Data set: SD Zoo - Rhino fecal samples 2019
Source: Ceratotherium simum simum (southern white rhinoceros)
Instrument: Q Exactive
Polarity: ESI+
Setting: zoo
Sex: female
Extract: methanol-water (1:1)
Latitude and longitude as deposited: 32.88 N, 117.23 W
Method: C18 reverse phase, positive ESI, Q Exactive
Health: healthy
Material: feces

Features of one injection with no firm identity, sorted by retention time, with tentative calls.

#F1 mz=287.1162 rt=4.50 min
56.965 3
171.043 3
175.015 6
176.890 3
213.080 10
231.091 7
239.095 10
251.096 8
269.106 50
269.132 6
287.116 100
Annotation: Likely metal adduct ion.

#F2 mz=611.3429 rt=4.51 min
108.081 12 C7H10N+
126.091 6 C7H12NO+
150.091 32 C9H12NO+
168.102 100 C9H14NO2+
275.174 15 C16H23N2O2+
293.186 54 C16H25N2O3+
294.191 4
Annotation: Ion formula probably C33H47N4O7+. This scan alone may not settle the call.

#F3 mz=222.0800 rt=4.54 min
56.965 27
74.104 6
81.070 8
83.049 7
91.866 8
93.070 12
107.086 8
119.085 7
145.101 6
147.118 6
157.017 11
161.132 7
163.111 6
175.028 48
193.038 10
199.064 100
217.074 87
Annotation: Likely calcium adduct ion: CaC10H16NO2+.

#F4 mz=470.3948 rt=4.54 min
123.042 4
156.138 21 C9H18NO+
213.196 5 C12H25N2O+
273.101 7
280.227 4 C17H30NO2+
298.238 100 C17H32NO3+
299.240 6
452.381 4
453.370 27
470.396 96 C26H52N3O4+ precursor
Annotation: Ion formula probably C26H52N3O4+.

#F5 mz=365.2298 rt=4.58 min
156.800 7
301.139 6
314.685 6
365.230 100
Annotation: Ion formula probably C19H34NaO5+. This scan alone may not settle the call.

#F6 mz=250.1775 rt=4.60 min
67.054 13 C5H7+
73.937 6
79.054 13 C6H7+
81.070 7 C6H9+
91.054 9 C7H7+
93.070 47 C7H9+
95.085 9 C7H11+
107.085 19 C8H11+
121.101 28 C9H13+
133.102 7 C10H13+
135.117 10 C10H15+
146.060 11
147.116 9 C11H15+
173.936 7
193.084 22
250.177 100 C13H25NNaO2+ precursor
Annotation: C13H25NNaO2+; most likely C13H25NO2 as [M+Na]+. No structure assigned. Another ion of the same compound would help confirm this.

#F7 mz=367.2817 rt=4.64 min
109.907 4
110.939 3
123.042 8 C5H8NaO2+
148.916 4
237.112 6
305.208 18
349.200 5
367.282 100 C20H40NaO4+ precursor
Annotation: Ion formula probably C20H40NaO4+. This scan alone may not settle the call.

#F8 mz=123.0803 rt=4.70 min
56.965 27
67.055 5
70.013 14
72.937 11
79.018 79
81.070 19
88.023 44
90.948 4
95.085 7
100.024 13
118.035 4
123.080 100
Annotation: C8H11O+; most likely C8H10O as [M+H]+. No structure assigned.

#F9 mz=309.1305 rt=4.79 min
81.070 6 C6H9+
81.877 2
95.086 5 C7H11+
109.065 3 C7H9O+
109.101 4 C8H13+
121.101 3 C9H13+
123.080 5 C8H11O+
123.117 4 C9H15+
125.050 3
131.010 2 C6H4NaO2+
135.117 3 C10H15+
183.810 2
270.158 3
273.185 4
291.196 6
309.131 100 C14H22NaO6+ precursor
Annotation: Ion formula probably C14H22NaO6+. This scan alone may not settle the call.

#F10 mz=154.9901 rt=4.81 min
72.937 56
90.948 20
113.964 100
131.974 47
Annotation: Likely inorganic or metal-containing ion.

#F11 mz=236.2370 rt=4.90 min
56.083 3
69.070 5 C5H9+
81.070 6 C6H9+
84.960 8
121.102 4 C9H13+
137.096 6
138.128 10 C9H16N+
164.143 5 C11H18N+
179.068 4
179.167 8
180.175 4 C12H22N+
207.198 5
212.946 6
230.958 6
236.237 100 C16H30N+ precursor
Annotation: Ion formula probably C16H30N+.
Possible structures for C16H29N [M+H]+ (probability): Lepadiformine C, CCCCC1CCC2CCCCC23CCCN13, p=34%; C=CCCCC1CCC(CC)C2CCCCN12, p=14%; CCC=CCCCC1CCC(C)C2CCCN12, p=9%; something else, p=43%

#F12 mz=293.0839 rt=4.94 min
81.070 4 C6H9+
94.041 5
109.028 14 C6H5O2+
111.044 12 C6H7O2+
121.040 22
156.995 100 C6H5O3S+
199.043 4 C9H11O3S+
251.037 28 C12H11O4S+
275.200 7
293.084 48 C15H17O4S+ precursor
Annotation: Tentatively 4-((4-Isopropoxyphenyl)sulfonyl)phenol, CC(C)Oc1ccc(S(=O)(=O)c2ccc(O)cc2)cc1 (C15H16O4S, [M+H]+).
Possible structures for C15H16O4S [M+H]+ (probability): 4-((4-Isopropoxyphenyl)sulfonyl)phenol, CC(C)Oc1ccc(S(=O)(=O)c2ccc(O)cc2)cc1, p=58%; something else, p=42%

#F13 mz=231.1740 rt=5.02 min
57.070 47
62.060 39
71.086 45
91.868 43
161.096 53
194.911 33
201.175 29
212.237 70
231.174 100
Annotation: The ion is C16H23O+. This scan alone may not settle the call.

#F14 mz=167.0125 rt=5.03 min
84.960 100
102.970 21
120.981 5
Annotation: Likely inorganic or metal-containing ion.

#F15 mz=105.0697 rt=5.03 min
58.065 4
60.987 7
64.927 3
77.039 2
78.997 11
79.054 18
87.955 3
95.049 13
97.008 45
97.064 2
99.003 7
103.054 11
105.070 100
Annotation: The ion is C8H9+.
